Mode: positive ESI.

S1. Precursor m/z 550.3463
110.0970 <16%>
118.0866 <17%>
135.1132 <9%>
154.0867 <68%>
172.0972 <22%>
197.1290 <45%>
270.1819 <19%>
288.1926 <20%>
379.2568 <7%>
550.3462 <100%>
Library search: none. No formula scored well. Low-mass fragments fit 172.0972 C8H14NO3+, 154.0867 C8H12NO2+, 135.1132 C5H15N2O2+, 118.0866 C5H12NO2+, 110.0970 C7H12N+. Retention 1.2 min.

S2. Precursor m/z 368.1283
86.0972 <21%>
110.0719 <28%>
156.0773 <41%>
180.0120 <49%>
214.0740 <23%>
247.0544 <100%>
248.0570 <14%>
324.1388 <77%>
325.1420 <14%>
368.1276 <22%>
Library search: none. Formula candidates: C16H22N3O5S+ (80% of fragment height). Top candidate: [M+H]+ of C16H21N3O5S. Under C16H22N3O5S+: fragment formulas: 324.1388 C15H22N3O3S+, 247.0544 C12H11N2O2S+, 180.0120 C8H6NO2S+, 156.0773 C6H10N3O2+, 110.0719 C5H8N3+, 86.0972 C5H12N+. Losses from the precursor: CO2 to 324.1388. Retention 1.2 min.

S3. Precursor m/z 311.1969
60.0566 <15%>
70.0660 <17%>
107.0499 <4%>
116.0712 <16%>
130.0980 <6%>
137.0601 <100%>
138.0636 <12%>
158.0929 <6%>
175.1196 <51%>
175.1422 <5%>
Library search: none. No formula scored well. Low-mass fragments fit 130.0980 C5H12N3O+, 116.0712 C5H10NO2+. Retention 1.2 min.

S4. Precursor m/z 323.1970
84.0816 <23%> [C5H10N+]
85.0292 <10%> [C4H5O2+]
127.0397 <22%> [C6H7O3+]
137.0602 <100%> [C8H9O2+]
138.0636 <11%>
170.1181 <13%> [C9H16NO2+]
187.1448 <42%> [C9H19N2O2+]
247.0542 <14%>
306.1552 <18%>
323.1974 <34%> [C17H27N2O4+ precursor]
Ion C17H27N2O4+, likely [M+H]+ of C17H26N2O4; structure open. Estimated probability 0.77. Retention 1.2 min.

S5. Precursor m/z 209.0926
72.0816 <23%> [C4H10N+]
87.0448 <29%> [C4H7O2+]
114.0919 <100%>
124.0398 <22%> [C6H6NO2+]
126.0555 <25%> [C6H8NO2+]
148.0762 <22%> [C9H10NO+]
150.0554 <80%> [C8H8NO2+]
164.0710 <20%> [C9H10NO2+]
191.1178 <29%>
209.0932 <61%> [C10H13N2O3+ precursor]
Ion formula C10H13N2O3+; adduct and structure open. Estimated probability 0.99. Retention 1.2 min.

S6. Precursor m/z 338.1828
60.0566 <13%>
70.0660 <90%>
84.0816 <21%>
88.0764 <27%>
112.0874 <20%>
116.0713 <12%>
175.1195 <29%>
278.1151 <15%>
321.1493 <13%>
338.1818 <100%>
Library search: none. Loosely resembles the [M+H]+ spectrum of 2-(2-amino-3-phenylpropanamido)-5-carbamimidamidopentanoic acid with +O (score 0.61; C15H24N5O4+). Formula candidates: C15H24N5O4+ (83% of fragment height). Top candidate: [M+H]+ of C15H23N5O4. Under C15H24N5O4+: fragments: 278.1151 C13H16N3O4+, 175.1195 C6H15N4O2+, 116.0713 C5H10NO2+, 112.0874 C5H10N3+, 88.0764 C4H10NO+, 84.0816 C5H10N+, 70.0660 C4H8N+. Retention 1.2 min.

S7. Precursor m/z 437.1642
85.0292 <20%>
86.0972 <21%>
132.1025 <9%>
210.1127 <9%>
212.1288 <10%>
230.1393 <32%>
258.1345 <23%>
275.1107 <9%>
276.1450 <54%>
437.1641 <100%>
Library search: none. No formula scored well. Low-mass fragments fit 132.1025 C6H14NO2+, 86.0972 C5H12N+, 85.0292 C4H5O2+. Possible markers: 86.0972 (leucine or isoleucine immonium). Retention 1.2 min.

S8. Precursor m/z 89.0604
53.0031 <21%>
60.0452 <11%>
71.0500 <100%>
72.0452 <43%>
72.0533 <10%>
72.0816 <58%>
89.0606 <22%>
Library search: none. No formula scored well. Losses from the precursor: H2O to 71.0500. Low-mass fragments fit 71.0500 C4H7O+, 60.0452 C2H6NO+. Retention 1.2 min.

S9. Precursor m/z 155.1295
70.0660 <100%> [C4H8N+]
84.0451 <14%>
86.0608 <25%>
94.0659 <14%> [C6H8N+]
96.0452 <14%>
110.0605 <22%>
110.0718 <35%> [C5H8N3+]
112.0875 <40%> [C5H10N3+]
128.0712 <19%>
138.0554 <21%>
Tentative composition C7H15N4+. Another ion of the same compound would help confirm this. Estimated probability 0.79. Retention 1.2 min.

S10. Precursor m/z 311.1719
58.0661 <11%> [C3H8N+]
60.0566 <12%>
62.0610 <13%> [C2H8NO+]
70.0660 <21%> [C4H8N+]
107.0498 <22%> [C7H7O+]
116.0711 <16%> [C5H10NO2+]
137.0602 <100%> [C8H9O2+]
138.0639 <12%>
175.1197 <51%> [C6H15N4O2+]
311.1700 <40%> [C14H23N4O4+ precursor]
Ion C14H23N4O4+, likely [M+H]+ of C14H22N4O4; structure open. Likely class: Carboxylic acids and derivatives. Estimated probability 0.83. Retention 1.2 min.
Possible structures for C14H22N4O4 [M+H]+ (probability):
  COc1cc(CNC(CCCNC(=N)N)C(=O)O)ccc1O (33%)
  COc1cc(CNC(=N)NCCCC(N)C(=O)O)ccc1O (9%)
  other (58%)

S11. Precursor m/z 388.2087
70.0660 <64%> [C4H8N+]
84.0816 <45%> [C5H10N+]
86.0972 <58%> [C5H12N+]
125.0715 <30%> [C6H9N2O+]
179.1185 <96%> [C10H15N2O+]
207.1134 <49%> [C11H15N2O2+]
209.1290 <60%> [C11H17N2O2+]
304.1665 <52%> [C16H22N3O3+]
370.1990 <30%> [C17H28N3O6+]
388.2099 <100%> [C17H30N3O7+ precursor]
Tentative composition C17H30N3O7+. Estimated probability 0.53. Retention 1.2 min.
Possible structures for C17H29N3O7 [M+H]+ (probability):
  O=C(CNCCCCC1NC(=O)C2CCCN2C1=O)C(O)C(O)C(O)CO (in silico) (14%)
  other (86%)

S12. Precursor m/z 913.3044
85.0292 <76%> [C4H5O2+]
97.0290 <27%> [C5H5O2+]
109.0291 <51%> [C6H5O2+]
127.0396 <55%> [C6H7O3+]
145.0501 <19%> [C6H9O4+]
163.0605 <24%> [C6H11O5+]
187.0607 <100%> [C8H11O5+]
205.0712 <54%> [C8H13O6+]
247.0825 <34%> [C10H15O7+]
349.1150 <18%> [C14H21O10+]
Tentative composition C34H57O28+. Likely class: Organooxygen compounds. Estimated probability 0.82. Retention 1.2 min.

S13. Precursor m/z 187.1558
81.0343 <26%> [C5H5O+]
84.0452 <73%> [C4H6NO+]
85.0291 <33%>
96.0815 <24%> [C6H10N+]
100.0764 <53%> [C5H10NO+]
114.0920 <45%> [C6H12NO+]
124.0762 <27%>
142.0867 <23%>
170.0816 <100%>
187.1561 <30%> [C8H19N4O+ precursor]
Tentative composition C8H19N4O+. This spectrum alone may not be enough to confirm it. Estimated probability 0.83. Retention 1.3 min.

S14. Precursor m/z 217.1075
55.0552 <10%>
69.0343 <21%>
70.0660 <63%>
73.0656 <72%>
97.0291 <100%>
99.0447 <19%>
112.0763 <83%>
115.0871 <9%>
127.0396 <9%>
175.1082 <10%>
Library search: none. No formula scored well. Low-mass fragments fit 127.0396 C6H7O3+, 115.0871 C5H11N2O+, 112.0763 C6H10NO+, 99.0447 C5H7O2+, 97.0291 C5H5O2+, 73.0656 C4H9O+, 70.0660 C4H8N+. Possible markers: 70.0660 (proline immonium). Retention 1.3 min.

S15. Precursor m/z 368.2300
72.0816 <22%> [C4H10N+]
86.0972 <36%> [C5H12N+]
110.0719 <62%> [C5H8N3+]
156.0772 <100%> [C6H10N3O2+]
157.0817 <6%>
185.1655 <7%> [C10H21N2O+]
269.1612 <4%>
368.2305 <49%> [C17H30N5O4+ precursor]
Ion C17H30N5O4+, likely [M+H]+ of C17H29N5O4; structure open. Likely class: Polypeptides. Estimated probability 0.98. Retention 1.3 min.
Possible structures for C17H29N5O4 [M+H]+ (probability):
  CCC(C)C(N)C(=O)NC(C(=O)NC(Cc1cnc[nH]1)C(=O)O)C(C)C (30%)
  CC(C)CC(N)C(=O)NC(C(=O)NC(Cc1cnc[nH]1)C(=O)O)C(C)C (3%)
  other (67%)

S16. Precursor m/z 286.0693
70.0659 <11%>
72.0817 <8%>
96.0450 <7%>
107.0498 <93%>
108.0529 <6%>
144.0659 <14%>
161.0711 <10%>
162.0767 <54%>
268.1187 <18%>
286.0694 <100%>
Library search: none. Formula candidates: C8H17NO8P+ (61% of fragment height). Under C8H17NO8P+: main product ions: 162.0767 C6H12NO4+, 144.0659 C6H10NO3+, 107.0498 C7H7O+, 96.0450 C5H6NO+, 72.0817 C4H10N+, 70.0659 C4H8N+. Retention 1.3 min.

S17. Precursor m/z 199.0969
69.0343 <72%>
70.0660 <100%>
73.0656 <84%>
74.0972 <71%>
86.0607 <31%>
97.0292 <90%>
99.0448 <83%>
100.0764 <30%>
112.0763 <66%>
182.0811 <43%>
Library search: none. No formula scored well. Low-mass fragments fit 99.0448 C5H7O2+, 97.0292 C5H5O2+, 73.0656 C4H9O+, 70.0660 C4H8N+, 69.0343 C4H5O+. Possible markers: 70.0660 (proline immonium). Retention 1.3 min.

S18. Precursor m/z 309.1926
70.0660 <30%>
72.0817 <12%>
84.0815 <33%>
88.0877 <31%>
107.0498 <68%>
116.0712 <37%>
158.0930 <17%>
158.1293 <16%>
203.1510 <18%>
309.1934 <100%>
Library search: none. Formula candidates: C15H25N4O3+ (89% of fragment height). Under C15H25N4O3+: assigned ions: 203.1510 C8H19N4O2+, 158.1293 C7H16N3O+, 158.0930 C6H12N3O2+, 116.0712 C5H10NO2+, 107.0498 C7H7O+, 88.0877 C3H10N3+, 84.0815 C5H10N+, 72.0817 C4H10N+, 70.0660 C4H8N+. Retention 1.3 min.

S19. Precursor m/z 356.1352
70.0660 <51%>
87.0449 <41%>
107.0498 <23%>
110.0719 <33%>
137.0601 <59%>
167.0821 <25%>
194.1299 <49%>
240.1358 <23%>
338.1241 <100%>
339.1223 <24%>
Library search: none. No formula scored well. Low-mass fragments fit 167.0821 C8H11N2O2+, 110.0719 C5H8N3+, 107.0498 C7H7O+, 87.0449 C4H7O2+. Possible markers: 110.0719 (histidine immonium). Retention 1.3 min.

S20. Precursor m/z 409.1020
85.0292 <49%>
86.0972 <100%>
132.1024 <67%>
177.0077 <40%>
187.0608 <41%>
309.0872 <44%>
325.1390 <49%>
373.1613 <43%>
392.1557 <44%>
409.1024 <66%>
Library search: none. No formula scored well. Low-mass fragments fit 132.1024 C6H14NO2+, 86.0972 C5H12N+, 85.0292 C4H5O2+. Possible markers: 86.0972 (leucine or isoleucine immonium). Retention 1.3 min.

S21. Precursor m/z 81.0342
51.0238 <1%> [C4H3+]
53.0395 <29%> [C4H5+]
54.0429 <2%>
67.0425 <4%>
79.0550 <7%>
81.0343 <100%> [C5H5O+ precursor]
Tentative composition C5H5O+. Estimated probability 0.75. Retention 1.3 min.

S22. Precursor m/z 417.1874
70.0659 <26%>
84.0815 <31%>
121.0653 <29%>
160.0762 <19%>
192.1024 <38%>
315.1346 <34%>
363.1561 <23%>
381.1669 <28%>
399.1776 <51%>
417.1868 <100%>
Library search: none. No formula scored well. Losses from the precursor: H2O to 399.1776, 2 H2O to 381.1669, 3 H2O to 363.1561. Low-mass fragments fit 160.0762 C10H10NO+, 121.0653 C8H9O+, 84.0815 C5H10N+, 70.0659 C4H8N+. Possible markers: 84.0815 (lysine or pipecolate immonium), 70.0659 (proline immonium). Retention 1.3 min.

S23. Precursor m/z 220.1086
70.0660 <21%> [C4H8N+]
71.0500 <25%> [C4H7O+]
74.0609 <63%> [C3H8NO+]
107.0499 <20%> [C7H7O+]
133.0322 <22%>
161.0716 <24%> [C9H9N2O+]
174.1492 <51%>
192.1142 <20%> [C10H14N3O+]
203.0830 <42%> [C11H11N2O2+]
220.1093 <100%> [C11H14N3O2+ precursor]
Tentative composition C11H14N3O2+. Estimated probability 0.77. Retention 1.3 min.

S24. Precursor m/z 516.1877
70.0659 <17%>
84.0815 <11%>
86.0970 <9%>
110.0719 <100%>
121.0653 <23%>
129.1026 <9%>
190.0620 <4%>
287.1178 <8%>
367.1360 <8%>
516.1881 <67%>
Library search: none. No formula scored well. Low-mass fragments fit 129.1026 C6H13N2O+, 121.0653 C8H9O+, 110.0719 C5H8N3+, 86.0970 C5H12N+, 84.0815 C5H10N+, 70.0659 C4H8N+. Possible markers: 110.0719 (histidine immonium), 70.0659 (proline immonium). Retention 1.3 min.

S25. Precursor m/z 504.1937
61.0292 <7%> [C2H5O2+]
69.0343 <8%> [C4H5O+]
85.0292 <79%> [C4H5O2+]
91.0398 <11%> [C3H7O3+]
121.0654 <49%> [C8H9O+]
127.0395 <33%> [C6H7O3+]
138.0919 <28%>
145.0500 <36%> [C6H9O4+]
163.0606 <100%> [C6H11O5+]
325.1139 <25%> [C12H21O10+]
Tentative composition C18H34NO15+. Estimated probability 0.79. Retention 1.3 min.

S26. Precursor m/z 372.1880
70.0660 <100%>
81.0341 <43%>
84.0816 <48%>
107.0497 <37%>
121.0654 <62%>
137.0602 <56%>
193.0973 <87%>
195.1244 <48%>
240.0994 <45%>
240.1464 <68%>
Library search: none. No formula scored well. Losses from the precursor: C5H8O4 to 240.1464. Low-mass fragments fit 121.0654 C8H9O+, 107.0497 C7H7O+, 84.0816 C5H10N+, 81.0341 C5H5O+. Possible markers: 84.0816 (lysine or pipecolate immonium). Retention 1.3 min.

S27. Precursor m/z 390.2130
121.0654 <100%> [C8H9O+]
122.0686 <10%>
138.0918 <48%> [C8H12NO+]
139.0954 <5%>
Ion C17H29N5NaO4+, likely [M+Na]+ of C17H29N5O4; structure open. Another ion of the same compound would help confirm this. Estimated probability 0.70. Retention 1.3 min.

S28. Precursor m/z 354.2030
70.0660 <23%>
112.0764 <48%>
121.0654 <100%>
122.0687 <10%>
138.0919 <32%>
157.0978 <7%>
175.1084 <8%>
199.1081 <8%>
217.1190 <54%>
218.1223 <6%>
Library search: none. Formula candidates: C17H28N3O5+ (70% of fragment height). Top candidate: [M+H]+ of C17H27N3O5. Under C17H28N3O5+: peaks explained: 217.1190 C9H17N2O4+, 199.1081 C9H15N2O3+, 175.1084 C7H15N2O3+, 157.0978 C7H13N2O2+, 138.0919 C8H12NO+, 121.0654 C8H9O+, 112.0764 C6H10NO+, 70.0660 C4H8N+. Retention 1.3 min.

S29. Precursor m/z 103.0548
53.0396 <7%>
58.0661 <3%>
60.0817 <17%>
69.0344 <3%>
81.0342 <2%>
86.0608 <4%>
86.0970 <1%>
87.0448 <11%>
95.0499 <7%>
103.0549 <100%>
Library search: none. No formula scored well. Retention 1.3 min.

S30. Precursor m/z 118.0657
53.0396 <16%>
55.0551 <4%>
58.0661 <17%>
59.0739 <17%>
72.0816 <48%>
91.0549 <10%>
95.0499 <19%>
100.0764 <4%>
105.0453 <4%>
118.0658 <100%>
Ion formula C8H8N+; adduct and structure open. Retention 1.3 min.

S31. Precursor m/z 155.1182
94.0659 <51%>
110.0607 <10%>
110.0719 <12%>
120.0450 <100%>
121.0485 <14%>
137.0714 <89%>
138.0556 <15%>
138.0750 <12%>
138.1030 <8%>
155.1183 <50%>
Tentative composition C8H15N2O+. Some main peaks are unassigned, so the spectrum may be mixed. Retention 1.3 min.

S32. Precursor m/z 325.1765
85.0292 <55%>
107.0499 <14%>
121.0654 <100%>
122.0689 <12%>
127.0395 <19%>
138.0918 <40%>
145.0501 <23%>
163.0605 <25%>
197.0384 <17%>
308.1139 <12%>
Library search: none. Formula candidates: C16H25N2O5+ (80% of fragment height). Low-mass fragments fit 145.0501 C6H9O4+, 138.0918 C8H12NO+, 127.0395 C6H7O3+, 121.0654 C8H9O+, 107.0499 C7H7O+, 85.0292 C4H5O2+. Retention 1.3 min.

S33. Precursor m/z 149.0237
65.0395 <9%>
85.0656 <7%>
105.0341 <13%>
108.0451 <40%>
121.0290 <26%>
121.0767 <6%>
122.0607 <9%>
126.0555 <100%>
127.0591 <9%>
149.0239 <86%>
Tentative composition C8H5O3+. May be an in-source fragment. Retention 1.3 min.

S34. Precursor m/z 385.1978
70.0660 <6%> [C4H8N+]
86.0972 <100%> [C5H12N+]
87.1005 <40%>
121.0654 <28%> [C8H9O+]
132.1025 <88%> [C6H14NO2+]
133.1060 <47%>
138.0918 <10%> [C8H12NO+]
230.1031 <10%> [C10H16NO5+]
Tentative composition C18H29N2O7+. Estimated probability 0.65. Retention 1.3 min.

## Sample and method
Source: Cyrtopodium glutiniferum
Acquired on: Q Exactive Plus
Preparation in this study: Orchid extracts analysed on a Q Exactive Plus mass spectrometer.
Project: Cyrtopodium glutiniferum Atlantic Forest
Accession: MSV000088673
